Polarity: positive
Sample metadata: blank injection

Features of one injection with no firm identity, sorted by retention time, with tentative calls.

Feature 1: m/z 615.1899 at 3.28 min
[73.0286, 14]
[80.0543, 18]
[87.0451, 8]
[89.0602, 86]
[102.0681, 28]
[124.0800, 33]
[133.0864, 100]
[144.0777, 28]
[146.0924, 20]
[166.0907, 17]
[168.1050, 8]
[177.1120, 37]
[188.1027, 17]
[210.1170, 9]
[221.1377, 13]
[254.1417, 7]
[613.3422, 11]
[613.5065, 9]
Formula candidates: C22H26F3N10O8+, score 0.88. The first would be C22H25F3N10O8 as [M+H]+. Under C22H26F3N10O8+: assigned ions: 210.1170 C6H14F2N5O+, 188.1027 C7H14N3O3+, 177.1120 C8H17O4+, 146.0924 C5H12N3O2+, 144.0777 C5H10N3O2+, 133.0864 C6H13O3+, 89.0602 C4H9O2+, 87.0451 C4H7O2+, 73.0286 C3H5O2+.

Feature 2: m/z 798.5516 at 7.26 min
[184.0759, 7] C12H10NO+
[184.8821, 5]
[264.2694, 6] C18H34N+
[326.3014, 7]
[538.5186, 100] C34H68NO3+
[539.5215, 42]
[540.5291, 12]
Likely the lipid PI-Cer 34:0;O3 (C40H80NO12P, [M+H]+). (p = 0.74)

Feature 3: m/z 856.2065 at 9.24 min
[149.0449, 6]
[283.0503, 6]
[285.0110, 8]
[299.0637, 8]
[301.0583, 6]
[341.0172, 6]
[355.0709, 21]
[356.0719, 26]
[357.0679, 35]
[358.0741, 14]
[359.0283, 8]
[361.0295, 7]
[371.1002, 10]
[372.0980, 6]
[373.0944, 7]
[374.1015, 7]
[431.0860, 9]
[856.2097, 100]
Low-mass fragments fit 149.0449 C5H9O5+.

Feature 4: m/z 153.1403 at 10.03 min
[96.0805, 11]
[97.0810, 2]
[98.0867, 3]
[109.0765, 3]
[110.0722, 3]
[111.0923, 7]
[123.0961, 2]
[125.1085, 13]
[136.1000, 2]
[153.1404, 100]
Neutral losses: C2H4 to 125.1085, C3H6 to 111.0923. Low-mass fragments fit 111.0923 C6H11N2+, 109.0765 C6H9N2+, 96.0805 C6H10N+.
